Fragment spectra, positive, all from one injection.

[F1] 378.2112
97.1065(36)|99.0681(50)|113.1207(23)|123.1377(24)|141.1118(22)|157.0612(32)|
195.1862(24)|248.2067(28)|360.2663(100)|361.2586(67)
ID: Ion formula probably C17H32NO8+. This scan alone may not settle the call. Observed at 8.0 min.

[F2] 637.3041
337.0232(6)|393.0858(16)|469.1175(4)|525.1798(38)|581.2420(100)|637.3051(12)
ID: Ion formula probably C33H51O8P2+. Another ion of the same compound would help confirm this. (p = 0.75). Observed at 8.1 min.
Fragment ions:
  m/z 637.3051 C33H51O8P2+ precursor
  m/z 581.2420 C29H43O8P2+ loss of C4H8
  m/z 525.1798 C25H35O8P2+
  m/z 469.1175 C21H27O8P2+
  m/z 393.0858 C15H23O8P2+
  m/z 337.0232 C11H15O8P2+

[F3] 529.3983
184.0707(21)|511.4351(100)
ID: Ion formula probably C32H53N2O4+. This scan alone may not settle the call. Some main peaks are unassigned, so the spectrum may be mixed. Observed at 8.1 min.

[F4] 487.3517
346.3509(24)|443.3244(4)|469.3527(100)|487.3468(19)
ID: Ion formula probably C29H47N2O4+. This scan alone may not settle the call. Some main peaks are unassigned, so the spectrum may be mixed. Observed at 8.1 min.

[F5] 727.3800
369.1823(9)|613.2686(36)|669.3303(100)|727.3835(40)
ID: Ranked ion formulas (unconfirmed): C34H60N2NaO11S+, score 0.14. Observed at 8.2 min.

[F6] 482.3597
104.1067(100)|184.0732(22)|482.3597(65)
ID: Likely the lipid LPC O-16:0 (C24H52NO6P, [M+H]+). (p = 0.84). Observed at 8.3 min.
Fragment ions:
  m/z 482.3597 C24H53NO6P+ precursor
  m/z 184.0732 C5H15NO4P+
  m/z 104.1067 C5H14NO+

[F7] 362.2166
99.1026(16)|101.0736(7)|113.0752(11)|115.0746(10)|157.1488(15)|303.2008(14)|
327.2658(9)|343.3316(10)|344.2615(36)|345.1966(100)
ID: Ion formula C17H32NO7+; adduct and structure open. This scan alone may not settle the call. Observed at 8.4 min.

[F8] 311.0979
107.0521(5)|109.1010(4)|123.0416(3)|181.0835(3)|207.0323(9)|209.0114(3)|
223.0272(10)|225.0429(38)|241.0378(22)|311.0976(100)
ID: Reads as siloxane background ion. (p = 0.95). Observed at 8.4 min.

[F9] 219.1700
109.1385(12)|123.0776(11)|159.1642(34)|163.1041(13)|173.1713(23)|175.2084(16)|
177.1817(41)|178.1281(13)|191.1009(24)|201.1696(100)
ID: Ion formula probably C10H23N2O3+. This scan alone may not settle the call. Some main peaks are unassigned, so the spectrum may be mixed. Observed at 8.4 min.

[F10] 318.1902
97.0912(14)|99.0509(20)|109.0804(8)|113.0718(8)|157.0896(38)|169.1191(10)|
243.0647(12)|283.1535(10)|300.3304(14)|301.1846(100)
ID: Ion formula C15H28NO6+; adduct and structure open. This scan alone may not settle the call. Some main peaks are unassigned, so the spectrum may be mixed. Observed at 8.5 min.

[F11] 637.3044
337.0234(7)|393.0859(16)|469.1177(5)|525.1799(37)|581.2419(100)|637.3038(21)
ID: [M+H]+ of C33H50O8P2; best candidate, uncertain: CC(C)(C)c1ccc(OP2(=O)OCC3(CO2)COP(=O)(Oc2ccc(C(C)(C)C)cc2C(C)(C)C)OC3)c(C(C)(C)C)c1. This scan alone may not settle the call. (p = 0.60). Observed at 8.6 min.
Fragment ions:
  m/z 637.3038 C33H51O8P2+ precursor
  m/z 581.2419 C29H43O8P2+ loss of C4H8
  m/z 525.1799 C25H35O8P2+
  m/z 469.1177 C21H27O8P2+
  m/z 393.0859 C15H23O8P2+
  m/z 337.0234 C11H15O8P2+
Ranked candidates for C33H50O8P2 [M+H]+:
  CC(C)(C)c1ccc(OP2(=O)OCC3(CO2)COP(=O)(Oc2ccc(C(C)(C)C)cc2C(C)(C)C)OC3)c(C(C)(C)C)c1 60%
  something else 40%

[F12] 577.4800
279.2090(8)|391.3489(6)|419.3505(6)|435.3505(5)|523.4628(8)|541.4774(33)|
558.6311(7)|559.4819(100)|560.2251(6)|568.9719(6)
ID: Ion formula C36H65O5+; adduct and structure open. This scan alone may not settle the call. Observed at 8.7 min.

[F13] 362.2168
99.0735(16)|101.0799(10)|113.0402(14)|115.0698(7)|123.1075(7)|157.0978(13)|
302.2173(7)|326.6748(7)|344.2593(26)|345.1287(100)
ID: Ion formula C17H32NO7+; adduct and structure open. This scan alone may not settle the call. Observed at 8.7 min.

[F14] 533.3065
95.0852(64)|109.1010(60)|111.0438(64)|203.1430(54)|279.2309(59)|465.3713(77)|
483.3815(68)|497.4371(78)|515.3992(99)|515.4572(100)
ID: Fragments with one fitting formula: 111.0438 C6H7O2+, 109.1010 C8H13+, 95.0852 C7H11+. Observed at 8.8 min.

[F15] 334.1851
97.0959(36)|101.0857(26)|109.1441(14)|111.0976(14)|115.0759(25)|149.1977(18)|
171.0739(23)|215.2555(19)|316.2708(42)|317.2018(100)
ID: Ion formula C15H28NO7+; adduct and structure open. This scan alone may not settle the call. Observed at 8.8 min.

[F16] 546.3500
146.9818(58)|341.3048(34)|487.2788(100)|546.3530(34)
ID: Likely the lipid LPC 18:0 (C26H54NO7P, [M+Na]+). (p = 0.74). Observed at 8.8 min.
Fragment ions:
  m/z 546.3530 C26H54NNaO7P+ precursor
  m/z 487.2788 C23H45NaO7P+ loss of C3H9N
  m/z 341.3048 C21H41O3+
  m/z 146.9818 C2H5NaO4P+

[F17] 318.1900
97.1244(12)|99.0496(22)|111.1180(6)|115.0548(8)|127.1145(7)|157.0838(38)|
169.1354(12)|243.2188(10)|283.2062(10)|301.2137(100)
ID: Ion formula C15H28NO6+; adduct and structure open. This scan alone may not settle the call. Some main peaks are unassigned, so the spectrum may be mixed. Observed at 8.9 min.

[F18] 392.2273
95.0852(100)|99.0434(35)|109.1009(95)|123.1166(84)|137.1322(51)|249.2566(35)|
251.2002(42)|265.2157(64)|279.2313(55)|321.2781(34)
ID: Ion formula probably C18H34NO8+. This spectrum alone may not be enough to confirm it. (p = 0.59). Observed at 9.0 min.
Fragment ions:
  m/z 265.2157 C17H29O2+
  m/z 251.2002 C16H27O2+
  m/z 137.1322 C10H17+
  m/z 123.1166 C9H15+
  m/z 109.1009 C8H13+
  m/z 99.0434 C5H7O2+
  m/z 95.0852 C7H11+

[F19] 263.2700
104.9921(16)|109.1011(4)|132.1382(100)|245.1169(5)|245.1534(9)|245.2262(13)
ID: Ion formula probably C14H35N2O2+. (p = 0.74). Observed at 9.1 min.
Fragment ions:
  m/z 132.1382 C7H18NO+
  m/z 109.1011 C8H13+

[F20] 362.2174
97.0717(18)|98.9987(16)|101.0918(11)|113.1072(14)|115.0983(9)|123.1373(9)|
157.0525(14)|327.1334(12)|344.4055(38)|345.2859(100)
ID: Ion formula C17H32NO7+; adduct and structure open. This scan alone may not settle the call. Observed at 9.3 min.

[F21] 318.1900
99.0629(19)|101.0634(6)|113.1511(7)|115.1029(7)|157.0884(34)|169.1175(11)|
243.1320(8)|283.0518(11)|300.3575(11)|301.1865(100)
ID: Ion formula C15H28NO6+; adduct and structure open. This scan alone may not settle the call. Observed at 9.4 min.

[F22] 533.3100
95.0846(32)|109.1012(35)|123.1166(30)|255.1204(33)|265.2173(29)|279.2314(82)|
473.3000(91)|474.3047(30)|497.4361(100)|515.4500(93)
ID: Ion formula probably C30H45O8+. This scan alone may not settle the call. Observed at 9.4 min.

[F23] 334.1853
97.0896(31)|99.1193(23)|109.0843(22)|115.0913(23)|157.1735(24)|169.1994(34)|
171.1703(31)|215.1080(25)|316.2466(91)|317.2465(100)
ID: No confident match or formula. Observed at 9.6 min.

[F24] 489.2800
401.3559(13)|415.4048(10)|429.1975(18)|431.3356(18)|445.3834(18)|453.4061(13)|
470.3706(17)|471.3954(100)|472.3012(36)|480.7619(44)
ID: Ion formula probably C26H42NaO7+. This scan alone may not settle the call. Observed at 9.7 min.

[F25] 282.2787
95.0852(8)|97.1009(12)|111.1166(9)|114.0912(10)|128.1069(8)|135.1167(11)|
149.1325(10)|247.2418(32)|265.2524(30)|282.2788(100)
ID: Tentatively the lipid FA 18:1 amide (C18H35NO, [M+H]+). (p = 0.53). Observed at 9.7 min.
Fragment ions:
  m/z 282.2788 C18H36NO+ precursor
  m/z 265.2524 C18H33O+ loss of NH3
  m/z 247.2418 C18H31+ loss of H2O + NH3
  m/z 149.1325 C11H17+
  m/z 135.1167 C10H15+
  m/z 128.1069 C7H14NO+
  m/z 114.0912 C6H12NO+
  m/z 111.1166 C8H15+
  m/z 97.1009 C7H13+
  m/z 95.0852 C7H11+

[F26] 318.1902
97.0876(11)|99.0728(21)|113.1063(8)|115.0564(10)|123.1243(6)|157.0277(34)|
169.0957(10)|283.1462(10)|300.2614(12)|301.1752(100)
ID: Ion formula C15H28NO6+; adduct and structure open. This scan alone may not settle the call. Some main peaks are unassigned, so the spectrum may be mixed. Observed at 9.8 min.

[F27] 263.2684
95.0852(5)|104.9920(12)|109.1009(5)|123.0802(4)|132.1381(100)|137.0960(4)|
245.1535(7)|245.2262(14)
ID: Ion formula probably C14H35N2O2+. (p = 0.74). Observed at 9.8 min.
Fragment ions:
  m/z 132.1381 C7H18NO+
  m/z 109.1009 C8H13+
  m/z 95.0852 C7H11+

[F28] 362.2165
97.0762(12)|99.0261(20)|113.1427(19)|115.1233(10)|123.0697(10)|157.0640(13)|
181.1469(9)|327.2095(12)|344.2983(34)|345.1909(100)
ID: Ion C17H32NO7+, likely [M+NH4]+ of C17H28O7; structure open. This scan alone may not settle the call. (p = 0.75). Observed at 9.9 min.
Fragment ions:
  m/z 345.1909 C17H29O7+ loss of NH3
  m/z 157.0640 C11H9O+

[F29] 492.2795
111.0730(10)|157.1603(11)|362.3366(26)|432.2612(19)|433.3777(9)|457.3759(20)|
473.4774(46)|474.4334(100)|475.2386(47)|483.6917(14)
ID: Ion formula C23H42NO10+; adduct and structure open. This scan alone may not settle the call. Observed at 10.0 min.

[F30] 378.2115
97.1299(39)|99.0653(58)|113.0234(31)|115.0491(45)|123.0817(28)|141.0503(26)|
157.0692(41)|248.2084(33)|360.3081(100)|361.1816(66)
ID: Ion formula probably C17H32NO8+. This scan alone may not settle the call. Observed at 10.0 min.

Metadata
Source: Homo sapiens
MS platform: LTQ Velos ETD
Study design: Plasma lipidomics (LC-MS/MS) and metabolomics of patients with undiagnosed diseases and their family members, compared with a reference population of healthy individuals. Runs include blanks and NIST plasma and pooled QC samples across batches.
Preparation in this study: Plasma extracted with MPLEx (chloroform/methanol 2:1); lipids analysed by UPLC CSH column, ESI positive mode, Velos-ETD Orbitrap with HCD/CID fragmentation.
Method: LC-MS/MS lipidomics, positive mode
Material: blood plasma
Dataset: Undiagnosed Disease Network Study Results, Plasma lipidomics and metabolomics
